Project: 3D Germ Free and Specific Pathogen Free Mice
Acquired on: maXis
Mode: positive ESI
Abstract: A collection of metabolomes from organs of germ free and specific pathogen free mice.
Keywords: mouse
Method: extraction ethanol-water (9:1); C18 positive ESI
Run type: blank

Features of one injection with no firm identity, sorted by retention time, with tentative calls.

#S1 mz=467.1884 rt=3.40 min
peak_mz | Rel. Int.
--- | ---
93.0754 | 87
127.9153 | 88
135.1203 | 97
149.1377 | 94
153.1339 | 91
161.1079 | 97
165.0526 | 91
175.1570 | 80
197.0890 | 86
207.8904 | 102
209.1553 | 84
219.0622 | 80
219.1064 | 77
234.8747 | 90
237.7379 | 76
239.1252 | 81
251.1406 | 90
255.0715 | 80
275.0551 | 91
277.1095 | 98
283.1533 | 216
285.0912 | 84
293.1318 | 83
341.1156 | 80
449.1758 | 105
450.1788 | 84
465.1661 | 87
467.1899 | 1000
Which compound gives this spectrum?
Best ion formula, uncertain: C21H32NaO10+. This scan alone may not settle the call.

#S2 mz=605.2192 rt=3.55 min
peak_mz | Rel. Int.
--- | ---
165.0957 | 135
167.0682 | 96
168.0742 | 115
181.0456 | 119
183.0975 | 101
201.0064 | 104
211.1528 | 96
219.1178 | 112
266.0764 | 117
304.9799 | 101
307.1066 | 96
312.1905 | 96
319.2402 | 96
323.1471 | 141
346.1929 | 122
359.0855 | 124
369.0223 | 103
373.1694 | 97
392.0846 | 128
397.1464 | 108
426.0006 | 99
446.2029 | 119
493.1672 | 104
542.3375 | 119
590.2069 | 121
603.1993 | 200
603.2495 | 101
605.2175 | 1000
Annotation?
Best ion formula, uncertain: C28H38NaO13+. This ion alone may not settle the call.

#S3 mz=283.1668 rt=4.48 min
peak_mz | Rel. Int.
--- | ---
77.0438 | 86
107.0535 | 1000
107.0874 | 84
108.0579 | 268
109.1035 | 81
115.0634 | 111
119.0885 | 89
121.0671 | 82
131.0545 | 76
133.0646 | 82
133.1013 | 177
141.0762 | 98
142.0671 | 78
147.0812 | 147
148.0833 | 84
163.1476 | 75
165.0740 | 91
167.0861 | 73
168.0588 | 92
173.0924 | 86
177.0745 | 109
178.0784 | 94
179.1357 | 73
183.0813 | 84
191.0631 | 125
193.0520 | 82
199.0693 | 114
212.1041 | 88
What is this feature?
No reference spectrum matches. Formula: undetermined. By mass alone: 163.1476 C12H19+, 133.1013 C10H13+.

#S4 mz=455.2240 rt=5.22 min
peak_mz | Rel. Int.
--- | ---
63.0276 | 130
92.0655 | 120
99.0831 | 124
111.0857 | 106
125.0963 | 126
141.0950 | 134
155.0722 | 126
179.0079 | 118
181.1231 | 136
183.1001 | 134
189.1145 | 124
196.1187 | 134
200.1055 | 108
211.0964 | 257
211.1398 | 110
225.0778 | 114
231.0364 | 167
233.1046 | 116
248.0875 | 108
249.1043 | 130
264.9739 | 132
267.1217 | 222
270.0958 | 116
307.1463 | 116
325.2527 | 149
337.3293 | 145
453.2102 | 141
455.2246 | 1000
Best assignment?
Best ion formula, uncertain: C21H36NaO9+. This ion alone may not settle the call. Much of the strong signal is not assigned to this ion.

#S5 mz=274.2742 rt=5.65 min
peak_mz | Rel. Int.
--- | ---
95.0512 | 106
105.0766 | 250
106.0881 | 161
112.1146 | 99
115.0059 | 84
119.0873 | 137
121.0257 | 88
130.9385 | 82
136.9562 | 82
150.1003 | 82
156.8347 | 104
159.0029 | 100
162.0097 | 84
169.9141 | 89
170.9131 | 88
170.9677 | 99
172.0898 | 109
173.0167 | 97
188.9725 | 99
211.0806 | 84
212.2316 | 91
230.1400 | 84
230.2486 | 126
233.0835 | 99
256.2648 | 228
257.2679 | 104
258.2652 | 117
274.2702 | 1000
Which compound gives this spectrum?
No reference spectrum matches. Formula: undetermined. Losses from the precursor: H2O to 256.2648.

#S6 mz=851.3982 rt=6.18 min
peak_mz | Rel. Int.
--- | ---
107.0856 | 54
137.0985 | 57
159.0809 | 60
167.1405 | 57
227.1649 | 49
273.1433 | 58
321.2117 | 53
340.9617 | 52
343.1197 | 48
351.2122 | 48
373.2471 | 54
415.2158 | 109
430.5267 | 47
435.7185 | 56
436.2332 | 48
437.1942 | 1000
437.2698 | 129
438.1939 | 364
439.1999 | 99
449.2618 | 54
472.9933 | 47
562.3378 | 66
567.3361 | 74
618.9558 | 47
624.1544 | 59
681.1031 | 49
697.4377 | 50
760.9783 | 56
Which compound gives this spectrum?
Best ion formula, uncertain: C48H60NaO12+. This scan alone may not settle the call. Confidence 0.71.
Peak formulas, by exact mass: 438.1939 C31H27NaO+•; 437.2698 C28H37O4+; 415.2158 C17H35O11+; 343.1197 C19H19O6+; 227.1649 C13H23O3+; 167.1405 C9H20NaO+; 159.0809 C11H11O+; 107.0856 C8H11+

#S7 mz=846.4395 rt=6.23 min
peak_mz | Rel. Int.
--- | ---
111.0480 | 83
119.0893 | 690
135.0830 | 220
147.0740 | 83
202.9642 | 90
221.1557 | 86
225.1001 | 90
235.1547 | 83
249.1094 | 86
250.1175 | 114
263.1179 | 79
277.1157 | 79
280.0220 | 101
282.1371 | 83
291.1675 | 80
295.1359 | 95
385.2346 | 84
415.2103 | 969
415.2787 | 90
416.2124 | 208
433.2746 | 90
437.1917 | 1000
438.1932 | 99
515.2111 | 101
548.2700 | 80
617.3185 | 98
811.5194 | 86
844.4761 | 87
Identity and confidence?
Best ion formula, uncertain: C48H64NO12+. This ion alone may not settle the call. Confidence 0.75.
Peak formulas, by exact mass: 548.2700 C25H42NO12+; 515.2111 C24H35O12+; 437.1917 C33H25O+; 433.2746 C29H37O3+; 415.2103 C24H31O6+; 280.0220 C12H8O8+•; 235.1547 C11H23O5+

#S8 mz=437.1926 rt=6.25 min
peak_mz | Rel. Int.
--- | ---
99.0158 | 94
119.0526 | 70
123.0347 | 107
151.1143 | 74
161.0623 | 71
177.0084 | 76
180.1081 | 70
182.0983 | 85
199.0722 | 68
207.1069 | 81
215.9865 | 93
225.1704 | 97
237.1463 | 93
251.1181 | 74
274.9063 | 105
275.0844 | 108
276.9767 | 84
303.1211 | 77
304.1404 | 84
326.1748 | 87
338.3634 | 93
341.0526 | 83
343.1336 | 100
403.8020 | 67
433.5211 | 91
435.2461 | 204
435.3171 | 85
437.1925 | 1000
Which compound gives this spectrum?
Best ion formula, uncertain: C24H30NaO6+. This scan alone may not settle the call.

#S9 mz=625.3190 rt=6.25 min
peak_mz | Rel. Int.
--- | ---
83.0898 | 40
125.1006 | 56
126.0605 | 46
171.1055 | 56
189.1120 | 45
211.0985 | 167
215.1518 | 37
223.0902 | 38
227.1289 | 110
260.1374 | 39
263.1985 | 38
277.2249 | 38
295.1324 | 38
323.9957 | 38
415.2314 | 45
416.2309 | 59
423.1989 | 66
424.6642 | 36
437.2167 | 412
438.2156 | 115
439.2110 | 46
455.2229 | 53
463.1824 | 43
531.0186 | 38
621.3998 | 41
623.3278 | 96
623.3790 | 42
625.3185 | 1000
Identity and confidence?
Best ion formula, uncertain: C30H50NaO12+. This ion alone may not settle the call. Confidence 0.71.
Peak formulas, by exact mass: 625.3185 precursor; 463.1824 C20H31O12+ (loss of C10H19Na); 455.2229 C21H36NaO9+ (loss of C9H14O3); 295.1324 C19H19O3+; 263.1985 C15H28NaO2+; 227.1289 C12H19O4+; 189.1120 C9H17O4+

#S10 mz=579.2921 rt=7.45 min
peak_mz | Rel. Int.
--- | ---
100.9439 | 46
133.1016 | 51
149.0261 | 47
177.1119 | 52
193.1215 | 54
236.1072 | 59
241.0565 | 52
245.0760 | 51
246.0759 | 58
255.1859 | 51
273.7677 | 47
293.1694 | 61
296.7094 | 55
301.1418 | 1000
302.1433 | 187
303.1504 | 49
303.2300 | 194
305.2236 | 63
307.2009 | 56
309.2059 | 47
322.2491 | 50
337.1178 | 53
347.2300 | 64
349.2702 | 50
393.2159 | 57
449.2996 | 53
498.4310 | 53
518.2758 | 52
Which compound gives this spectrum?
Best ion formula, uncertain: C32H44NaO8+. This scan alone may not settle the call. Confidence 0.70.
Peak formulas, by exact mass: 349.2702 C20H38NaO3+; 309.2059 C18H29O4+; 193.1215 C12H17O2+; 133.1016 C10H13+

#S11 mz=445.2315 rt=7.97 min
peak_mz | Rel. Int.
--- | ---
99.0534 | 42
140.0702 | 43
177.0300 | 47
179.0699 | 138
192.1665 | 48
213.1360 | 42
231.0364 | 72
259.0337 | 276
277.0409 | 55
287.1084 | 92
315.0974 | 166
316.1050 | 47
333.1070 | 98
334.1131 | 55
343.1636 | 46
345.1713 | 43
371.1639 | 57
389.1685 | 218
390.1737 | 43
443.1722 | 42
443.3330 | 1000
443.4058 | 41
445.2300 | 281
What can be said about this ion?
Best ion formula, uncertain: C20H39NaO7P+.

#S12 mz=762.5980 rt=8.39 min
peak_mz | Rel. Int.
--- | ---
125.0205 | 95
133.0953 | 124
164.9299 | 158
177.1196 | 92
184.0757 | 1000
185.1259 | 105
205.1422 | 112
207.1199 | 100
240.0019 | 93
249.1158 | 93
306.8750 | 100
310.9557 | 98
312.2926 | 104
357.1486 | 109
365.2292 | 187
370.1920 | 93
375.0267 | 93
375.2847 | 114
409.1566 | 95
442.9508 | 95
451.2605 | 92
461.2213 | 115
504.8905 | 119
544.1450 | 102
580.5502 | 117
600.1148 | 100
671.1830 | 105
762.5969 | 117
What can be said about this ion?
Likely the lipid PC 34:0 (C42H84NO8P, [M+H]+).

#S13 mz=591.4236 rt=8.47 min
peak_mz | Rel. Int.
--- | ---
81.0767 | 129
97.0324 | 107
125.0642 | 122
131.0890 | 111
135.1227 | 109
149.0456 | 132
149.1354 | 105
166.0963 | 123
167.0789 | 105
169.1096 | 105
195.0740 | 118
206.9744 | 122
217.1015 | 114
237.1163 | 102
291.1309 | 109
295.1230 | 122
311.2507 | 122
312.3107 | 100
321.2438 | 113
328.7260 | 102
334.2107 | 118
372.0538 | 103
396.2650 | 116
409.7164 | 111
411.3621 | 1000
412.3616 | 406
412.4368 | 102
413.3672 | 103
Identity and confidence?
Composition C35H59O7+; not identified further. This scan alone may not settle the call. Much of the strong signal is not assigned to this ion.

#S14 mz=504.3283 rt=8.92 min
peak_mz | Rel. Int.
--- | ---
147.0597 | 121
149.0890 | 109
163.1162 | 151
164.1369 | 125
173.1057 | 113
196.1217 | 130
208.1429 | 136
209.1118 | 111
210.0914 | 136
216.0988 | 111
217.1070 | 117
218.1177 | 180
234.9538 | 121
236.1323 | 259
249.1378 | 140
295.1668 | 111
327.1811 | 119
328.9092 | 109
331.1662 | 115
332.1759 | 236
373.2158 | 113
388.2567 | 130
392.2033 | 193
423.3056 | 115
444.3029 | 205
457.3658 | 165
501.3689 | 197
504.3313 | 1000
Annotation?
Composition C27H47NNaO6+; not identified further. This scan alone may not settle the call.

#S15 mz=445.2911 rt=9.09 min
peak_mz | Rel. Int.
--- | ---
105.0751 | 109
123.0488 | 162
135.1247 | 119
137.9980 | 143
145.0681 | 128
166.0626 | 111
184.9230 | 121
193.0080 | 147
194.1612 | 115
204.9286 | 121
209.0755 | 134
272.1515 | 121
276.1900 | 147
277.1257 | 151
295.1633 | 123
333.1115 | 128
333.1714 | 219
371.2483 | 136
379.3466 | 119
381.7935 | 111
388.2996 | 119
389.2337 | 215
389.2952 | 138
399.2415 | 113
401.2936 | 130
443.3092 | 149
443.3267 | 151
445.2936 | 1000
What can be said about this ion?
Best ion formula, uncertain: C25H42NaO5+. This ion alone may not settle the call. Much of the strong signal is not assigned to this ion.

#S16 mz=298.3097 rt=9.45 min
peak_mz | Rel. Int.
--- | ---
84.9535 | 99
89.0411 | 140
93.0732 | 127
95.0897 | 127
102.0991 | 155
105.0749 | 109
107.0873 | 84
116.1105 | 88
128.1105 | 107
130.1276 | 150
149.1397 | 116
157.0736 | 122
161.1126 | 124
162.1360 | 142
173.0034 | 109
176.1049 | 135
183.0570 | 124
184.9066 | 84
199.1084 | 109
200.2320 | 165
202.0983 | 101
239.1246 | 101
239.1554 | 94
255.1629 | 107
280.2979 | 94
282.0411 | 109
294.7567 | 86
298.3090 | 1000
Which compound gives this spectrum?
Best ion formula, uncertain: C19H40NO+. Much of the strong signal is not assigned to this ion.

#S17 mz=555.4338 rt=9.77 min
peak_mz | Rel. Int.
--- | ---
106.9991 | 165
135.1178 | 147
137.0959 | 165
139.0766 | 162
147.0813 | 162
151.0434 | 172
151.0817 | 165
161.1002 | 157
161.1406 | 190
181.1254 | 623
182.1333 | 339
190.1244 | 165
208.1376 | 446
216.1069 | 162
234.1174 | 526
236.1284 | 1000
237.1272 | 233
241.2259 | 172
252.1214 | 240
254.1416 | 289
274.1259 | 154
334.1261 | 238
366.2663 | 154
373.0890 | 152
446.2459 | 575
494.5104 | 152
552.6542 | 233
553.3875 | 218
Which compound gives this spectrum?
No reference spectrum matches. Formula: undetermined. By mass alone: 161.1406 C6H17N4O+, 135.1178 C10H15+.

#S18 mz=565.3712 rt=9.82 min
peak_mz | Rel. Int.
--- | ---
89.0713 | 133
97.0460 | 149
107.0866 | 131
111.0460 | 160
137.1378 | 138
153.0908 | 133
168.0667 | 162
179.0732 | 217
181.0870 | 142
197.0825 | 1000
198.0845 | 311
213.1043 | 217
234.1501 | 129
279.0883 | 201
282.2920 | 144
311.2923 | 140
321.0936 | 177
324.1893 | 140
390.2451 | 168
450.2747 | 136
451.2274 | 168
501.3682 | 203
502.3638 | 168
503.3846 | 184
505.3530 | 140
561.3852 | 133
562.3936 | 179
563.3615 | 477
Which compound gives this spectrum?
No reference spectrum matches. Formula: undetermined. Losses from the precursor: C2H4O2 to 505.3530. By mass alone: 89.0713 C3H9N2O+.

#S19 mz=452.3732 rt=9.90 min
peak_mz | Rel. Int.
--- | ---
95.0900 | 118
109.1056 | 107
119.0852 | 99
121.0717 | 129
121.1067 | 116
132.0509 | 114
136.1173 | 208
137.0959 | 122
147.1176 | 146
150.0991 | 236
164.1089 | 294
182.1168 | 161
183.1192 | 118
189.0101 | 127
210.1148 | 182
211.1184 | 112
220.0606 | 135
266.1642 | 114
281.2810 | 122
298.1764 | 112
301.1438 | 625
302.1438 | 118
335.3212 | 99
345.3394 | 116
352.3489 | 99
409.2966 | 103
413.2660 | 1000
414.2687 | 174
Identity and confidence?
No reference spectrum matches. Formula: undetermined. By mass alone: 147.1176 C11H15+, 119.0852 C9H11+.
